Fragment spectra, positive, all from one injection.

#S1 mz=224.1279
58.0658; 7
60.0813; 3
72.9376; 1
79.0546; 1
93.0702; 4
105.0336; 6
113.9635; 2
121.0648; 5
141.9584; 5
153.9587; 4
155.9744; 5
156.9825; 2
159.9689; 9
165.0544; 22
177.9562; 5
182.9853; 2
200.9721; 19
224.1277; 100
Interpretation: Ion formula probably C12H18NO3+. Retention time: 10.1 min.

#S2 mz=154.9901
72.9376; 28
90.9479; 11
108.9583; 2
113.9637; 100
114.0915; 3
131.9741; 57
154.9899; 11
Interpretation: Likely inorganic or metal-containing ion. Estimated probability 0.80. Retention time: 10.1 min.

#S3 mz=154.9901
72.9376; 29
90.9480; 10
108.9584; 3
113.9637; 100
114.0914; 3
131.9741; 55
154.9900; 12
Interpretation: Likely inorganic or metal-containing ion. Estimated probability 0.80. Retention time: 10.8 min.

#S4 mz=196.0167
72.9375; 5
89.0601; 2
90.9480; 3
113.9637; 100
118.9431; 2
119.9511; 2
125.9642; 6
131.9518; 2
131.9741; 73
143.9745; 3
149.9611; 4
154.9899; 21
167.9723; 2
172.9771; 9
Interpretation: Likely inorganic or metal-containing ion. Estimated probability 0.80. Retention time: 10.8 min.

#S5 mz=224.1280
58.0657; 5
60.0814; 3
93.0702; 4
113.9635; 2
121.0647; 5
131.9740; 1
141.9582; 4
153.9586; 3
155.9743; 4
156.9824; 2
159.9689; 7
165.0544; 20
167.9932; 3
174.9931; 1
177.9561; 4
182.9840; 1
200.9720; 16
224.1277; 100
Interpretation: Ion formula probably C12H18NO3+. Retention time: 10.8 min.

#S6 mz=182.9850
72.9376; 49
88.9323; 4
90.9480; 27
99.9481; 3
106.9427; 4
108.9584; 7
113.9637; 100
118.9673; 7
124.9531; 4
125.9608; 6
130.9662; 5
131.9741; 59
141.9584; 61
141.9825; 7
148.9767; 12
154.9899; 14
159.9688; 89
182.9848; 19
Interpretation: Likely inorganic or metal-containing ion. Estimated probability 0.80. Retention time: 10.4 min.

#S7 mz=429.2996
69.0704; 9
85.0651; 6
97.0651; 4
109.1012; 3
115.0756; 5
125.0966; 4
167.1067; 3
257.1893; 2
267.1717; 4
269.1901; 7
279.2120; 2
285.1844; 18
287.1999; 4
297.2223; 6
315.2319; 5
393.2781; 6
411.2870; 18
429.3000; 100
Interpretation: Likely formula C27H40O4 ([M+H]+, ion C27H41O4+). Estimated probability 0.81. Retention time: 11.1 min.
Assigned peaks: 69.0704: C5H9+ | 85.0651: C5H9O+ | 97.0651: C6H9O+ | 109.1012: C8H13+ | 115.0756: C6H11O2+ | 125.0966: C8H13O+ | 167.1067: C10H15O2+ | 257.1893: C18H25O+ | 269.1901: C19H25O+ | 285.1844: C19H25O2+ | 287.1999: C19H27O2+ | 315.2319: C21H31O2+ | 393.2781: C27H37O2+ loss of 2 H2O | 429.3000: C27H41O4+ (precursor)

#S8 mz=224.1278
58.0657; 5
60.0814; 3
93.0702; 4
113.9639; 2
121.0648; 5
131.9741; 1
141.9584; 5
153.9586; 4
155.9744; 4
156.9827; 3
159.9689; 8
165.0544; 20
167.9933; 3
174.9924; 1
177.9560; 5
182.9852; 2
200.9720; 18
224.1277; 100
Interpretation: Ion formula probably C12H18NO3+. Retention time: 10.6 min.

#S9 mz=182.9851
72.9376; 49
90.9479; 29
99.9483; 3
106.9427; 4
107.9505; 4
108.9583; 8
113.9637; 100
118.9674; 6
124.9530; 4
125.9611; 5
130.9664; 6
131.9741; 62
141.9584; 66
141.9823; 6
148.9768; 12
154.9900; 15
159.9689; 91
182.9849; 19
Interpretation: Likely inorganic or metal-containing ion. Estimated probability 0.80. Retention time: 10.9 min.

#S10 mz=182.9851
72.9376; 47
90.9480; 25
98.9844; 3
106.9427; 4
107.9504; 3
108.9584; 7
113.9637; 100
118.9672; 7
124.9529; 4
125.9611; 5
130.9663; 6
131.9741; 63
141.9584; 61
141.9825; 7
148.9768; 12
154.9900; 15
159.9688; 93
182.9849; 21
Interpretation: Likely inorganic or metal-containing ion. Estimated probability 0.80. Retention time: 11.0 min.

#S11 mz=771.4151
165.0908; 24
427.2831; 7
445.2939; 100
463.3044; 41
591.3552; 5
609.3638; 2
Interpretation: Likely formula C39H62O15 ([M+H]+, ion C39H63O15+). Class: Steroids and steroid derivatives. Estimated probability 0.73. Retention time: 9.3 min.
Assigned peaks: 165.0908: C10H13O2+ | 427.2831: C27H39O4+ | 445.2939: C27H41O5+ | 463.3044: C27H43O6+

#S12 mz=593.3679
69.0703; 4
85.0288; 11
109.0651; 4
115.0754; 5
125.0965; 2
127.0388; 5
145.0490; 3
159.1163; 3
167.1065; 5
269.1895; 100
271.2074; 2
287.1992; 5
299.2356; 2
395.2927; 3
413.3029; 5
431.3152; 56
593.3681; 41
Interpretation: Likely formula C33H52O9 ([M+H]+, ion C33H53O9+). Class: Steroids and steroid derivatives. Estimated probability 0.71. Retention time: 9.8 min.
Assigned peaks: 69.0703: C5H9+ | 85.0288: C4H5O2+ | 109.0651: C7H9O+ | 115.0754: C6H11O2+ | 127.0388: C6H7O3+ | 167.1065: C10H15O2+ | 269.1895: C19H25O+ | 431.3152: C27H43O4+ | 593.3681: C33H53O9+ (precursor)

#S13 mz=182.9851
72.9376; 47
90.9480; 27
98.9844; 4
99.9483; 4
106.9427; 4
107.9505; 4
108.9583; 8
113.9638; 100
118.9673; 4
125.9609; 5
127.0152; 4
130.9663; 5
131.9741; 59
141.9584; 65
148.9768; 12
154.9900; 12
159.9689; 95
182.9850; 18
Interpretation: Likely inorganic or metal-containing ion. Estimated probability 0.80. Retention time: 9.3 min.

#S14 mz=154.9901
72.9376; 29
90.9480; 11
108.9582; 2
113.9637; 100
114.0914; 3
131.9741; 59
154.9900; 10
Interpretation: Likely inorganic or metal-containing ion. Estimated probability 0.80. Retention time: 9.7 min.

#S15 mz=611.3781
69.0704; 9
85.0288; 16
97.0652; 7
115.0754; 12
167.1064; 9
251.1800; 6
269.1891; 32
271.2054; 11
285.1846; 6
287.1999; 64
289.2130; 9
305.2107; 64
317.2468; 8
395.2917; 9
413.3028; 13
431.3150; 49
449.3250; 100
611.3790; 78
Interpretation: Likely formula C33H54O10 ([M+H]+, ion C33H55O10+). Estimated probability 0.85. Retention time: 9.8 min.
Assigned peaks: 69.0704: C5H9+ | 85.0288: C4H5O2+ | 97.0652: C6H9O+ | 115.0754: C6H11O2+ | 167.1064: C10H15O2+ | 251.1800: C19H23+ | 269.1891: C19H25O+ | 271.2054: C19H27O+ | 285.1846: C19H25O2+ | 287.1999: C19H27O2+ | 305.2107: C19H29O3+ | 317.2468: C21H33O2+ | 431.3150: C27H43O4+ | 449.3250: C27H45O5+ | 611.3790: C33H55O10+ (precursor)

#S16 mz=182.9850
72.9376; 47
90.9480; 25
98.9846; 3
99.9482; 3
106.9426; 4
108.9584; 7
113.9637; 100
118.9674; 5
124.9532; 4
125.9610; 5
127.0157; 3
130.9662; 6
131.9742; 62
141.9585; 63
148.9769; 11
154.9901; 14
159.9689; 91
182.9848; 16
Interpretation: Likely inorganic or metal-containing ion. Estimated probability 0.80. Retention time: 10.0 min.

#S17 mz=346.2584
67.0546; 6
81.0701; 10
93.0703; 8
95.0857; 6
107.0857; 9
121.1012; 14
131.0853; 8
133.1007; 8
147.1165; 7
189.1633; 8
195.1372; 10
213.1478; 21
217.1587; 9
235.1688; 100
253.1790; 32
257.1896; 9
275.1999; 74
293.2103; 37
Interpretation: Tentatively the lipid FA 18:2;O3 (C18H32O5, [M+NH4]+). Estimated probability 0.51. Retention time: 10.2 min.
Assigned peaks: 67.0546: C5H7+ | 81.0701: C6H9+ | 93.0703: C7H9+ | 95.0857: C7H11+ | 107.0857: C8H11+ | 121.1012: C9H13+ | 131.0853: C10H11+ | 133.1007: C10H13+ | 147.1165: C11H15+ | 189.1633: C14H21+ | 213.1478: C12H21O3+ | 217.1587: C15H21O+ | 235.1688: C15H23O2+ | 253.1790: C15H25O3+ loss of C3H11NO2 | 257.1896: C18H25O+ loss of H11NO4 | 275.1999: C18H27O2+ loss of H9NO3 | 293.2103: C18H29O3+ loss of 2 H2O + NH3

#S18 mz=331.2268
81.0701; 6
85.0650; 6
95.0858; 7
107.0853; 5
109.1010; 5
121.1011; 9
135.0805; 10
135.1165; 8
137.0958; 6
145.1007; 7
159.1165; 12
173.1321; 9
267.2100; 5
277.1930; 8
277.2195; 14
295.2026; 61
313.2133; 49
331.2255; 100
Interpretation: The ion is C21H31O3+. Retention time: 9.8 min.

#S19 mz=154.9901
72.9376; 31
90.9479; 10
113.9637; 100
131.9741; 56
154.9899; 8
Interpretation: Likely inorganic or metal-containing ion. Estimated probability 0.80. Retention time: 9.4 min.

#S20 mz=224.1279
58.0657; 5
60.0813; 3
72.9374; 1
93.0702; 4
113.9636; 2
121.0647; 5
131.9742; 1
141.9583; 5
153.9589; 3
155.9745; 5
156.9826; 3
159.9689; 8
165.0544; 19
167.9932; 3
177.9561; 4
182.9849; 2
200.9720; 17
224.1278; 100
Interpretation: Ion formula probably C12H18NO3+. Retention time: 11.2 min.

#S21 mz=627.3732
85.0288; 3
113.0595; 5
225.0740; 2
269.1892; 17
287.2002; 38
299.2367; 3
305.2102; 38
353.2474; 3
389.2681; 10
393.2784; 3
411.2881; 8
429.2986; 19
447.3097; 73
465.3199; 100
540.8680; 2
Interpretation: Likely formula C33H54O11 ([M+H]+, ion C33H55O11+). Class: Steroids and steroid derivatives. Estimated probability 0.78. Retention time: 9.8 min.
Assigned peaks: 113.0595: C6H9O2+ | 269.1892: C19H25O+ | 287.2002: C19H27O2+ | 305.2102: C19H29O3+ | 389.2681: C24H37O4+ | 429.2986: C27H41O4+ | 447.3097: C27H43O5+ | 465.3199: C27H45O6+

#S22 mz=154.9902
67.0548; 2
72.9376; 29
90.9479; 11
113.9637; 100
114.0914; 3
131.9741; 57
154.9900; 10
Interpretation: Likely inorganic or metal-containing ion. Estimated probability 0.80. Retention time: 10.6 min.

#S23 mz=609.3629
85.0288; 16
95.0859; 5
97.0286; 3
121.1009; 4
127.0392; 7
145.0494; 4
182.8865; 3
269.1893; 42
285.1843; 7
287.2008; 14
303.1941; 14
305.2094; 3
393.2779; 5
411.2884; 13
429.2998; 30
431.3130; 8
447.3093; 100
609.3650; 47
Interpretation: Likely formula C33H52O10 ([M+H]+, ion C33H53O10+). Class: Steroids and steroid derivatives. Estimated probability 0.83. Retention time: 10.4 min.
Assigned peaks: 85.0288: C4H5O2+ | 95.0859: C7H11+ | 121.1009: C9H13+ | 127.0392: C6H7O3+ | 145.0494: C6H9O4+ | 269.1893: C19H25O+ | 285.1843: C19H25O2+ | 287.2008: C19H27O2+ | 411.2884: C27H39O3+ | 429.2998: C27H41O4+ | 447.3093: C27H43O5+ | 609.3650: C33H53O10+ (precursor)

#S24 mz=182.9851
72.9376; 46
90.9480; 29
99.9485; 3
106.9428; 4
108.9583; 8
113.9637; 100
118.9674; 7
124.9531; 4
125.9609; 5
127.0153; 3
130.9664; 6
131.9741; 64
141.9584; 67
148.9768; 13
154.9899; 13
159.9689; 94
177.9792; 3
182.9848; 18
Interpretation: Likely inorganic or metal-containing ion. Estimated probability 0.80. Retention time: 9.7 min.

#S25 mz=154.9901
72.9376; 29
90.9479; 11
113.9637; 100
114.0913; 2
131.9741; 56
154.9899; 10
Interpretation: Likely inorganic or metal-containing ion. Estimated probability 0.80. Retention time: 10.3 min.

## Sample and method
Organism: Solanum
Acquired on: Q Exactive Plus
Preparation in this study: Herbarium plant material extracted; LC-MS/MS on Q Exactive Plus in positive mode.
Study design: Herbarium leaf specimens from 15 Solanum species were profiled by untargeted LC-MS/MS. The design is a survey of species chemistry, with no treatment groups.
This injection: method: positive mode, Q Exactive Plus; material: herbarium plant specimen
Project: RFA Herbarium Solanum samples 2018
MassIVE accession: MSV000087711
